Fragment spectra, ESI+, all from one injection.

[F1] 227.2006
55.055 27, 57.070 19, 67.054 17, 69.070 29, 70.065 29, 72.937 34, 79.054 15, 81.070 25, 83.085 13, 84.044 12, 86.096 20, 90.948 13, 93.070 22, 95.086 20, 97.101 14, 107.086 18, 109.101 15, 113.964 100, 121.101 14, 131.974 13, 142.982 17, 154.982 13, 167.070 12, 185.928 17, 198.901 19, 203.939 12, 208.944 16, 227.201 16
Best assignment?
Low-mass fragments fit 109.101 C8H13+, 97.101 C7H13+, 95.086 C7H11+, 83.085 C6H11+, 81.070 C6H9+, 69.070 C5H9+, 67.054 C5H7+, 57.070 C4H9+, 55.055 C4H7+. It comes off at 7.1 min.

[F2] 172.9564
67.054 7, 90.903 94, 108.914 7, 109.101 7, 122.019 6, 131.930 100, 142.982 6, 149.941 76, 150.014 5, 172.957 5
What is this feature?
Reads as inorganic or metal-containing ion. Confidence 0.80. It comes off at 7.1 min.

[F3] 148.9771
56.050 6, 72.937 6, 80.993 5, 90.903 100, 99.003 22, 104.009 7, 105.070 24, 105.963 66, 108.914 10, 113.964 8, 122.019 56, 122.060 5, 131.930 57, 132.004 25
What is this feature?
No annotation. It comes off at 7.1 min.

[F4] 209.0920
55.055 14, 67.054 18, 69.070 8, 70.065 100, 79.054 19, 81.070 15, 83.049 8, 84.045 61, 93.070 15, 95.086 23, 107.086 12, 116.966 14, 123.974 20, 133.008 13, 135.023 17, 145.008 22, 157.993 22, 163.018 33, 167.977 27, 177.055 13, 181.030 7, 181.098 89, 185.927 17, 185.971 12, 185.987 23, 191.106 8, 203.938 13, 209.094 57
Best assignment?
Precursor loses CO to 181.098. Low-mass fragments fit 107.086 C8H11+, 95.086 C7H11+, 93.070 C7H9+, 84.045 C4H6NO+, 83.049 C5H7O+, 81.070 C6H9+, 79.054 C6H7+, 70.065 C4H8N+, 69.070 C5H9+, 67.054 C5H7+, 55.055 C4H7+. Formula candidates: C10H13N2O3+ (score 0.25, explains 55%). It comes off at 7.1 min.

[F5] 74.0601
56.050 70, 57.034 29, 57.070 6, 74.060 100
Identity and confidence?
[M+H]+ of C3H7NO; best candidate, uncertain: Aminoacetone, CC(=O)CN. Confidence 0.52. It comes off at 7.2 min.
Peak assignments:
- 56.050: C3H6N+ loss of H2O
- 57.034: C3H5O+ loss of NH3
- 74.060: C3H8NO+ (precursor)
Candidates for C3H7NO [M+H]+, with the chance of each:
- Aminoacetone, CC(=O)CN 52%
- other 48%

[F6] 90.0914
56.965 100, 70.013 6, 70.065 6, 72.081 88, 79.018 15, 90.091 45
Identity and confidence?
Ion formula C4H12NO+; adduct and structure open. It comes off at 7.2 min.

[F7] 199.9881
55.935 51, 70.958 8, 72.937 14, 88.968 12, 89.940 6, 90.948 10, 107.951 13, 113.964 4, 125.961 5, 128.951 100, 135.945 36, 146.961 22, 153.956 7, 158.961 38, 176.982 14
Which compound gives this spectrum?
Reads as inorganic or metal-containing ion. Confidence 0.80. It comes off at 7.2 min.

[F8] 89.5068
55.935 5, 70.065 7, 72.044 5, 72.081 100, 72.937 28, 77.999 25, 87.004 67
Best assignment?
No annotation. It comes off at 7.2 min.

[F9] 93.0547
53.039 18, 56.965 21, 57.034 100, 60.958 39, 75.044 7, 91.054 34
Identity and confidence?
Tentatively Glycerol, OCC(O)CO or a related isomer (C3H8O3, [M+H]+). It comes off at 7.2 min.

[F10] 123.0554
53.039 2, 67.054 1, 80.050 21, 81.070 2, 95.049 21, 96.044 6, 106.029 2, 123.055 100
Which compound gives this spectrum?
Ion formula C6H7N2O+; adduct and structure open. Class: Pyridines and derivatives. Confidence 1.00. It comes off at 7.2 min.
Peak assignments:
- 53.039: C4H5+ loss of C2H2N2O
- 67.054: C5H7+ loss of CN2O
- 80.050: C5H6N+ loss of HNCO
- 96.044: C5H6NO+ loss of HCN
- 106.029: C6H4NO+ loss of NH3
- 123.055: C6H7N2O+ (precursor)

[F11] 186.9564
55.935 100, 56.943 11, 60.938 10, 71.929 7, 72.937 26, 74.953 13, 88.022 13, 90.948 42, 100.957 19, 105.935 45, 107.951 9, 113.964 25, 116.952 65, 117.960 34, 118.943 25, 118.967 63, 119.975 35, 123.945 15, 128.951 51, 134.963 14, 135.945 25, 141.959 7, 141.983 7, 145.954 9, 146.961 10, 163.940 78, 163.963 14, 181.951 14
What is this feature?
Reads as inorganic or metal-containing ion. Confidence 0.80. It comes off at 7.2 min.

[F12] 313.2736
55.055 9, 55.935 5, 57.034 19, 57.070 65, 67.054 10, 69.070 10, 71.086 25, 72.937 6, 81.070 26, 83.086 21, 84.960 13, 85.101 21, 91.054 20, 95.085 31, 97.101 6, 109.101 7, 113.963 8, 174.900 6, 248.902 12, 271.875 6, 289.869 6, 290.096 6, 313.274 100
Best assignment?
Likely the lipid MG 16:0 (C19H38O4, [M+H-H2O]+). Confidence 0.88. It comes off at 7.2 min.
Peak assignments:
- 55.055: C4H7+
- 57.034: C3H5O+
- 57.070: C4H9+
- 67.054: C5H7+
- 69.070: C5H9+
- 71.086: C5H11+
- 81.070: C6H9+
- 83.086: C6H11+
- 85.101: C6H13+
- 91.054: C7H7+
- 95.085: C7H11+
- 97.101: C7H13+
- 109.101: C8H13+
- 313.274: C19H37O3+ (precursor)

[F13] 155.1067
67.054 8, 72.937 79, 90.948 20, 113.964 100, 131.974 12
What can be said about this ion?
Likely formula C9H14O2 ([M+H]+, ion C9H15O2+). Much of the strong signal is not assigned to this ion. It comes off at 7.3 min.

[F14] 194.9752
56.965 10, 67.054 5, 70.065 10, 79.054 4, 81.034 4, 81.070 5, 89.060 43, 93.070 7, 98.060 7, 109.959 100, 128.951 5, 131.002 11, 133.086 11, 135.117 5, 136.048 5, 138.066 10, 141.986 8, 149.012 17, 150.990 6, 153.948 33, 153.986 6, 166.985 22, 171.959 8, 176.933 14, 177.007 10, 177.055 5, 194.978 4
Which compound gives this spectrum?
Unknown. It comes off at 7.3 min.

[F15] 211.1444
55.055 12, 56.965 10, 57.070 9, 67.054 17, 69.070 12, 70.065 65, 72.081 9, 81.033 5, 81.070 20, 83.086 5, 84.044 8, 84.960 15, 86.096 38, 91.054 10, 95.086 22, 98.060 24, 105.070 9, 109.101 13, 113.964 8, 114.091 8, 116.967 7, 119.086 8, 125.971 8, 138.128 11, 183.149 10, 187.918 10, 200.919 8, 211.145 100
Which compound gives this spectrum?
Likely Cyclo(proline-leucine), CC(C)CC1NC(=O)C2CCCN2C1=O or a close isomer (C11H18N2O2, [M+H]+). Class: Carboxylic acids and derivatives. Confidence 0.82. It comes off at 7.3 min.
Peak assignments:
- 55.055: C4H7+ loss of C7H12N2O2
- 57.070: C4H9+ loss of C7H10N2O2
- 67.054: C5H7+ loss of C6H12N2O2
- 69.070: C5H9+ loss of C6H10N2O2
- 70.065: C4H8N+ loss of C7H11NO2
- 72.081: C4H10N+ loss of C7H9NO2
- 81.033: C5H5O+ loss of C6H14N2O
- 81.070: C6H9+ loss of C5H10N2O2
- 83.086: C6H11+ loss of C5H8N2O2
- 84.044: C4H6NO+ loss of C7H13NO
- 86.096: C5H12N+ loss of C6H7NO2
- 91.054: C7H7+ loss of C4H12N2O2
- 95.086: C7H11+ loss of C4H8N2O2
- 98.060: C5H8NO+ loss of C6H11NO
- 105.070: C8H9+ loss of C3H10N2O2
- 109.101: C8H13+ loss of C3H6N2O2
- 114.091: C6H12NO+ loss of C5H7NO
- 119.086: C9H11+ loss of C2H8N2O2
- 138.128: C9H16N+ loss of C2H3NO2
- 183.149: C10H19N2O+ loss of CO
- 211.145: C11H19N2O2+ (precursor)
Candidates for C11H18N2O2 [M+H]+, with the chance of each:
- Cyclo(proline-leucine), CC(C)CC1NC(=O)C2CCCN2C1=O 48%
- other 52%

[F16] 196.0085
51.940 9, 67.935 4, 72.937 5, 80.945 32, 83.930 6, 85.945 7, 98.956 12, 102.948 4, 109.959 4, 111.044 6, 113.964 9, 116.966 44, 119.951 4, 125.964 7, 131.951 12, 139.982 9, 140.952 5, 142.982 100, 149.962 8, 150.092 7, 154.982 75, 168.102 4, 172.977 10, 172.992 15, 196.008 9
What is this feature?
Reads as inorganic or metal-containing ion. Confidence 0.80. It comes off at 7.3 min.

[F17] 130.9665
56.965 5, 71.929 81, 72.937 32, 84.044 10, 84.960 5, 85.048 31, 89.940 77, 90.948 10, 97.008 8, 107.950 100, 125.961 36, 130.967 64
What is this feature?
Reads as inorganic or metal-containing ion. Confidence 0.80. It comes off at 7.3 min.

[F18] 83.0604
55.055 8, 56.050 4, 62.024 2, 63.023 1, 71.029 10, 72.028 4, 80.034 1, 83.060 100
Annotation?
Likely formula C4H6N2 ([M+H]+, ion C4H7N2+). It comes off at 7.3 min.

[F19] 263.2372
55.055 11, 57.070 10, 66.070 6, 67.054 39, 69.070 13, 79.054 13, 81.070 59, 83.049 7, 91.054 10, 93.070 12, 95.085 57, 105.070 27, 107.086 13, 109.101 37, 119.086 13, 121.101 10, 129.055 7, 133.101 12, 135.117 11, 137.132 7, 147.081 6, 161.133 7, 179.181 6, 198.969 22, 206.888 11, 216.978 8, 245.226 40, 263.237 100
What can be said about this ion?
Ion formula C18H31O+; adduct and structure open. Class: Fatty Acyls. Confidence 1.00. It comes off at 7.3 min.
Peak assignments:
- 55.055: C4H7+
- 57.070: C4H9+
- 67.054: C5H7+ loss of C13H24O
- 69.070: C5H9+ loss of C13H22O
- 79.054: C6H7+ loss of C12H24O
- 81.070: C6H9+ loss of C12H22O
- 83.049: C5H7O+ loss of C13H24
- 91.054: C7H7+ loss of C11H24O
- 93.070: C7H9+ loss of C11H22O
- 95.085: C7H11+ loss of C11H20O
- 105.070: C8H9+ loss of C10H22O
- 107.086: C8H11+ loss of C10H20O
- 109.101: C8H13+ loss of C10H18O
- 119.086: C9H11+ loss of C9H20O
- 121.101: C9H13+ loss of C9H18O
- 133.101: C10H13+ loss of C8H18O
- 135.117: C10H15+ loss of C8H16O
- 137.132: C10H17+ loss of C8H14O
- 161.133: C12H17+ loss of C6H14O
- 245.226: C18H29+ loss of H2O
- 263.237: C18H31O+ (precursor)

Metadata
Instrument: Q Exactive
This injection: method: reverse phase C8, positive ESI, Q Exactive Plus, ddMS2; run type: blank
Data set: Mice GIMap Large-Intestine Positive
